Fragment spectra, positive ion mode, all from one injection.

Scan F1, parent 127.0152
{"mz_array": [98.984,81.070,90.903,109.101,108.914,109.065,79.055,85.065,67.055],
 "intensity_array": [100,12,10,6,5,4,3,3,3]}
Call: Likely Ethyl dihydrogen phosphate, CCOP(=O)(O)O (C2H7O4P, [M+H]+). Likely class: Organic phosphoric acids and derivatives. Estimated probability 0.73. Observed at 2.6 min.
Peak assignments: m/z 98.984 H4O4P+ loss of C2H4
Possible structures for C2H7O4P [M+H]+ (probability): Ethyl dihydrogen phosphate, CCOP(=O)(O)O, p=0.73; none of these, p=0.27

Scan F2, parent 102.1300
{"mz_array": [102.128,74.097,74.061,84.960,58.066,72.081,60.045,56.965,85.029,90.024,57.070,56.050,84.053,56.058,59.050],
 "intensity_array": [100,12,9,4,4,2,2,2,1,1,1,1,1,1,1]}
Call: Ion C6H16N+, likely [M+H]+ of C6H15N; structure open. Observed at 3.2 min.

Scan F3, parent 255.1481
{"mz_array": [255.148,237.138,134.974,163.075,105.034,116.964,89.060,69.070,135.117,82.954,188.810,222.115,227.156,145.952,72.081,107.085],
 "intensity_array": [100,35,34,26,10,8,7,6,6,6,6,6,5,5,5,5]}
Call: Tentative composition C16H19N2O+. This scan alone may not settle the call. Observed at 3.3 min.

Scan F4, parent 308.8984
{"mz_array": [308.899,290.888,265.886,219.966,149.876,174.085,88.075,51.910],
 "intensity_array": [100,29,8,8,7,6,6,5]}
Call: Reads as inorganic or metal-containing ion. Estimated probability 0.65. Observed at 4.0 min.

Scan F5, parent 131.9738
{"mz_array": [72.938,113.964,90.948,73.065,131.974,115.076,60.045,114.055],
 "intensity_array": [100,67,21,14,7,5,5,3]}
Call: Reads as inorganic or metal-containing ion. Estimated probability 0.80. Observed at 4.6 min.

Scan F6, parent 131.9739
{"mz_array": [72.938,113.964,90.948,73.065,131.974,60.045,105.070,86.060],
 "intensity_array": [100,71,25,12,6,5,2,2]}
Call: Reads as inorganic or metal-containing ion. Estimated probability 0.80. Observed at 5.5 min.

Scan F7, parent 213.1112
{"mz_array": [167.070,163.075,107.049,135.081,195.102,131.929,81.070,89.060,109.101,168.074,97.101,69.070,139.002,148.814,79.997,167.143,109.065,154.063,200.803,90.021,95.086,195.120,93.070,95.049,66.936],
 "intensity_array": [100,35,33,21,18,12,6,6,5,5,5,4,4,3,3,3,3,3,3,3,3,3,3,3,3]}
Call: [M+H]+ of C11H16O4; best candidate, uncertain: 4-(3-hydroxypropyl)-2,6-dimethoxyphenol, COc1cc(CCCO)cc(OC)c1O. Likely class: Phenols. Estimated probability 0.65. Observed at 7.5 min.
Peak assignments: m/z 69.070 C5H9+ loss of C6H8O4; m/z 81.070 C6H9+ loss of C5H8O4; m/z 89.060 C4H9O2+ loss of C7H8O2; m/z 97.101 C7H13+ loss of C4H4O4; m/z 107.049 C7H7O+ loss of C4H10O3; m/z 109.101 C8H13+ loss of C3H4O4; m/z 135.081 C9H11O+ loss of C2H6O3; m/z 163.075 C10H11O2+ loss of CH6O2; m/z 167.070 C9H11O3+ loss of C2H6O; m/z 195.102 C11H15O3+ loss of H2O
Possible structures for C11H16O4 [M+H]+ (probability): 4-(3-hydroxypropyl)-2,6-dimethoxyphenol, COc1cc(CCCO)cc(OC)c1O, p=0.65; none of these, p=0.35

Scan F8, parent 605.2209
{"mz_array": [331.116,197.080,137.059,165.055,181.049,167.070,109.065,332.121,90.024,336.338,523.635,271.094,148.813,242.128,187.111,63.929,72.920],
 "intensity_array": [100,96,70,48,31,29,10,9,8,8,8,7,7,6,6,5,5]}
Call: Ion C30H37O13+, likely [M+H]+ of C30H36O13; structure open. Estimated probability 0.86. Observed at 7.8 min.
Peak assignments: m/z 109.065 C7H9O+; m/z 137.059 C8H9O2+; m/z 165.055 C9H9O3+; m/z 167.070 C9H11O3+; m/z 181.049 C9H9O4+; m/z 187.111 C13H15O+; m/z 197.080 C10H13O4+; m/z 331.116 C18H19O6+

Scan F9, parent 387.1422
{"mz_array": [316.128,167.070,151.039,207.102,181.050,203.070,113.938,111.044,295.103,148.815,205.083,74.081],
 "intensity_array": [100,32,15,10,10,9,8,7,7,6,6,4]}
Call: Tentative composition C21H23O7+. This scan alone may not settle the call. Observed at 7.8 min.

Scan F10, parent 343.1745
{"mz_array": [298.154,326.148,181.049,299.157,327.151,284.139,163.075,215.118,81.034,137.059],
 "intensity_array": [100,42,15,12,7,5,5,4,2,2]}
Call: [M+H]+ of C18H22N4O3; a weak lead is Polonimide C, CC(C)CC1NC(=O)C(CCC(N)=O)n2c1nc1ccccc1c2=O or something close to it. Estimated probability 0.50. Observed at 7.9 min.
Peak assignments: m/z 163.075 C10H11O2+ loss of C8H12N4O; m/z 181.049 C7H7N3O3+•; m/z 284.139 C16H18N3O2+ loss of C2H5NO; m/z 298.154 C17H20N3O2+ loss of CH3NO; m/z 326.148 C18H20N3O3+ loss of NH3
Possible structures for C18H22N4O3 [M+H]+ (probability): Polonimide C, CC(C)CC1NC(=O)C(CCC(N)=O)n2c1nc1ccccc1c2=O, p=0.41; CCC(C)C1NC(=O)C(CCC(N)=O)n2c1nc1ccccc1c2=O, p=0.21; none of these, p=0.38

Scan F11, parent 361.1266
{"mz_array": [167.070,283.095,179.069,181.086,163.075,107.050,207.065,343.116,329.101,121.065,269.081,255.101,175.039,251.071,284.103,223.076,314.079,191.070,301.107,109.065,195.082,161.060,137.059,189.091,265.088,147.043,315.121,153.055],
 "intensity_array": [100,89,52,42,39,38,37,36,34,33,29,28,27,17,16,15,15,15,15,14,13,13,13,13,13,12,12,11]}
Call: Ion C19H21O7+, likely [M+H]+ of C19H20O7; structure open. Estimated probability 0.79. Observed at 8.1 min.
Peak assignments: m/z 107.050 C7H7O+; m/z 109.065 C7H9O+; m/z 121.065 C8H9O+; m/z 137.059 C8H9O2+; m/z 147.043 C9H7O2+; m/z 153.055 C8H9O3+; m/z 161.060 C10H9O2+; m/z 163.075 C10H11O2+ loss of C9H10O5; m/z 167.070 C9H11O3+ loss of C10H10O4; m/z 175.039 C10H7O3+ loss of C9H14O4; m/z 181.086 C10H13O3+ loss of C9H8O4; m/z 189.091 C12H13O2+ loss of C7H8O5; m/z 191.070 C11H11O3+ loss of C8H10O4; m/z 207.065 C11H11O4+ loss of C8H10O3; m/z 223.076 C15H11O2+ loss of C4H10O5; m/z 251.071 C16H11O3+ loss of C3H10O4; m/z 255.101 C16H15O3+ loss of C3H6O4; m/z 269.081 C16H13O4+ loss of C3H8O3; m/z 283.095 C17H15O4+ loss of C2H6O3; m/z 284.103 C17H16O4+•; m/z 301.107 C17H17O5+ loss of C2H4O2; m/z 314.079 C17H14O6+•; m/z 315.121 C18H19O5+ loss of CH2O2; m/z 329.101 C18H17O6+ loss of CH4O; m/z 343.116 C19H19O6+ loss of H2O

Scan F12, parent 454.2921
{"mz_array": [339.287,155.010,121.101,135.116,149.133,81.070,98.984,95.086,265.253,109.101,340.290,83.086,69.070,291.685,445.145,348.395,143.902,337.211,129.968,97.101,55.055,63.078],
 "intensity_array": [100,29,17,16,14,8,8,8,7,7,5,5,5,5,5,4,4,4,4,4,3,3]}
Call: Composition C21H45NO7P+; not identified further. Observed at 8.4 min.

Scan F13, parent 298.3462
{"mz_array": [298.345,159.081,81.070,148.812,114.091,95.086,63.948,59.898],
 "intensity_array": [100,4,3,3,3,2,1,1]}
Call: Tentative composition C20H44N+. Observed at 8.5 min.

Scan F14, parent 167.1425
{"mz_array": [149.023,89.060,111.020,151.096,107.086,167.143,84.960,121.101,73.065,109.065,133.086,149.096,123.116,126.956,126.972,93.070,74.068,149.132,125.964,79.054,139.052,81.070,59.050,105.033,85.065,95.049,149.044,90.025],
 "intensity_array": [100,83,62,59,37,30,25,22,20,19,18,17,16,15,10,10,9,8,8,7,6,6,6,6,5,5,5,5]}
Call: Composition C11H19O+; not identified further. This ion alone may not settle the call. Some main peaks are unassigned, so the spectrum may be mixed. Observed at 8.5 min.

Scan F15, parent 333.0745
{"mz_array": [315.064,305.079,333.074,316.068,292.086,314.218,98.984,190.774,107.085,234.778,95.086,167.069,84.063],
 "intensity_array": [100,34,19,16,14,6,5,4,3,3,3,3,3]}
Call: Tentative composition C20H13O5+. Possibly formed in the source. Estimated probability 0.69. Observed at 8.6 min.
Peak assignments: m/z 315.064 C20H11O4+ loss of H2O; m/z 333.074 precursor

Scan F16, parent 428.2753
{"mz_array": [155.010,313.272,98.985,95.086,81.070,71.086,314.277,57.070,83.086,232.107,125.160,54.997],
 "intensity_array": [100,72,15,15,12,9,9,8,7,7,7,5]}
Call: A weak lead: LPA 16:0, C19H39O7P, [M+NH4]+. Estimated probability 0.52. Observed at 8.6 min.
Peak assignments: m/z 57.070 C4H9+; m/z 71.086 C5H11+; m/z 81.070 C6H9+; m/z 83.086 C6H11+; m/z 95.086 C7H11+; m/z 98.985 H4O4P+; m/z 155.010 C3H8O5P+

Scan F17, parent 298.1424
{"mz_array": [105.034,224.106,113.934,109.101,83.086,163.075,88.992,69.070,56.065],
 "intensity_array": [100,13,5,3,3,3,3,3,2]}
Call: Likely Ethyl 2-benzamido-3-phenylpropanoate, CCOC(=O)C(Cc1ccccc1)NC(=O)c1ccccc1 (C18H19NO3, [M+H]+). Estimated probability 0.77. Observed at 9.1 min.
Peak assignments: m/z 105.034 C7H5O+ benzoyl; m/z 224.106 C15H14NO+ (piece *C(Cc1ccccc1)NC(=O)c1ccccc1)
Possible structures for C18H19NO3 [M+H]+ (probability): Ethyl 2-benzamido-3-phenylpropanoate, CCOC(=O)C(Cc1ccccc1)NC(=O)c1ccccc1, p=0.77; none of these, p=0.23

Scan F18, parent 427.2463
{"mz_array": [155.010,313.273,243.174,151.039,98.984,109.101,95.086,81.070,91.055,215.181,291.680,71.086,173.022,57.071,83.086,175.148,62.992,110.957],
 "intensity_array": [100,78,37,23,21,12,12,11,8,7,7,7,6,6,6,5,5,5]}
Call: Composition C26H35O5+; not identified further. This scan alone may not settle the call. Some main peaks are unassigned, so the spectrum may be mixed. Observed at 9.2 min.

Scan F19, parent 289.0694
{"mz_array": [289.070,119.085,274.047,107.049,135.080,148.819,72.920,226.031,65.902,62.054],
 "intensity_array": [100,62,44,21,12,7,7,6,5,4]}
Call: Ion C15H13O6+, likely [M+H]+ of C15H12O6; structure open. Observed at 9.3 min.

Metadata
Listed for the study as a whole: Bacteria, Fungi
Mass spectrometer: Q Exactive Plus
Study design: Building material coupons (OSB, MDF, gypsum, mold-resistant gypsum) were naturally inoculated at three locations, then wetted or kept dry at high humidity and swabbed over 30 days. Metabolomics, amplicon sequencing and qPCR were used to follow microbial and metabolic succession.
Material: building material coupon swab
Setting: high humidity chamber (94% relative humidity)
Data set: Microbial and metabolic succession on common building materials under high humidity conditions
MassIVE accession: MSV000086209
